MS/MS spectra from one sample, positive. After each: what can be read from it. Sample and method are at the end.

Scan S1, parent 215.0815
155.0604 54 C10H7N2+ loss of C2H4O2
183.0554 6 C11H7N2O+ loss of CH4O
184.0635 2
187.0867 12 C11H11N2O+ loss of CO
215.0816 100 C12H11N2O2+ (precursor)
Assignment: Ion C12H11N2O2+, likely [M+H]+ of C12H10N2O2; structure open. Confidence 0.73. RT 7.0 min.

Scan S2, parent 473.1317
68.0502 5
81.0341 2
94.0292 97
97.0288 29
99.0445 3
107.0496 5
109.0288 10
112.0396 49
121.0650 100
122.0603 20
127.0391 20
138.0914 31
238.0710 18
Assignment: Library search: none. Formula: undetermined. Small ions: 127.0391 C6H7O3+, 122.0603 C7H8NO+, 121.0650 C8H9O+, 112.0396 C5H6NO2+, 109.0288 C6H5O2+, 97.0288 C5H5O2+, 94.0292 C5H4NO+. RT 7.1 min.

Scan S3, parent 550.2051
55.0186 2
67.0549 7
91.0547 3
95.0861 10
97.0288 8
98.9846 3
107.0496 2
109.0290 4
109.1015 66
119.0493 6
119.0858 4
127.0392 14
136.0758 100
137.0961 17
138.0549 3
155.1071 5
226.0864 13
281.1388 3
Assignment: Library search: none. Formula candidates: C23H37NO12P+ (score 0.45, explains 98%); C28H33NNaO9+ (score 0.14, explains 98%). Small ions: 127.0392 C6H7O3+, 109.1015 C8H13+, 97.0288 C5H5O2+, 95.0861 C7H11+, 67.0549 C5H7+. RT 7.1 min.

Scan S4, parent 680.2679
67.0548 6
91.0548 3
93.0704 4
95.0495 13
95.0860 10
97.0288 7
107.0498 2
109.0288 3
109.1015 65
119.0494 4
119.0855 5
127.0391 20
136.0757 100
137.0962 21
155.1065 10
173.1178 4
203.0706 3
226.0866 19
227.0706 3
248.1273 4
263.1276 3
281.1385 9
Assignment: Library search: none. Formula: undetermined. Small ions: 127.0391 C6H7O3+, 109.1015 C8H13+, 97.0288 C5H5O2+, 95.0860 C7H11+, 95.0495 C6H7O+, 67.0548 C5H7+. RT 7.1 min.

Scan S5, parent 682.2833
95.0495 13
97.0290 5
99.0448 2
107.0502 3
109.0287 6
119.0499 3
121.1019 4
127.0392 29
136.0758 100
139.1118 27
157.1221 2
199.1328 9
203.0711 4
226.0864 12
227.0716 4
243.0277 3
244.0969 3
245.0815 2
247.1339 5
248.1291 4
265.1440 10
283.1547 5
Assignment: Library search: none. Formula: undetermined. Small ions: 127.0392 C6H7O3+, 109.0287 C6H5O2+, 97.0290 C5H5O2+, 95.0495 C6H7O+. RT 7.2 min.

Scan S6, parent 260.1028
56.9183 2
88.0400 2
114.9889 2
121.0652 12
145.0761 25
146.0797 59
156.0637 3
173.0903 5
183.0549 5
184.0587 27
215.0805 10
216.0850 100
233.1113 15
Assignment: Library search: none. Formula: undetermined. Small ions: 145.0761 C9H9N2+, 121.0652 C8H9O+. RT 7.0 min.

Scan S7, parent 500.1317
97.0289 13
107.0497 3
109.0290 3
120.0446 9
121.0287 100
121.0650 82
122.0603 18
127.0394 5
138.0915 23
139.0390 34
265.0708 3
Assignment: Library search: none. Formula candidates: C21H27NO11P+ (score 0.52, explains 100%); C26H23NNaO8+ (score 0.30, explains 100%). If C21H27NO11P+: assigned ions: 139.0390 C7H7O3+, 138.0915 C8H12NO+, 127.0394 C6H7O3+, 122.0603 C7H8NO+, 121.0650 C8H9O+, 121.0287 C7H5O2+, 120.0446 C7H6NO+, 97.0289 C5H5O2+. RT 7.1 min.

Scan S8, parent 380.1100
85.0288 5 C4H5O2+
97.0287 17 C5H5O2+
98.9846 22 H4O4P+
106.0337 4
121.0651 100 C8H9O+
127.0393 5 C6H7O3+
135.0990 3
138.0913 26 C8H12NO+
145.0495 4 C6H9O4+
204.1023 6 C12H14NO2+ loss of C2H9O7P
264.1198 4
Assignment: Ion C14H23NO9P+, likely [M+H]+ of C14H22NO9P; structure open. Confidence 0.88. RT 7.0 min.
Candidates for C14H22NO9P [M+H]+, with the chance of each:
- 24% NCCc1ccc(OC2OC(CO)C(O)C(OP(=O)(O)O)C2O)cc1
- 5% NCCc1ccc(OC2OC(COP(=O)(O)O)C(O)C(O)C2O)cc1 (in silico)
- 71% something else

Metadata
Source: Caenorhabditis elegans
Acquired on: Q Exactive HF
Sample metadata: material: worm body (endo-metabolome); method: MS2 acquisition: inc1; genotype: wild type (N2)
Data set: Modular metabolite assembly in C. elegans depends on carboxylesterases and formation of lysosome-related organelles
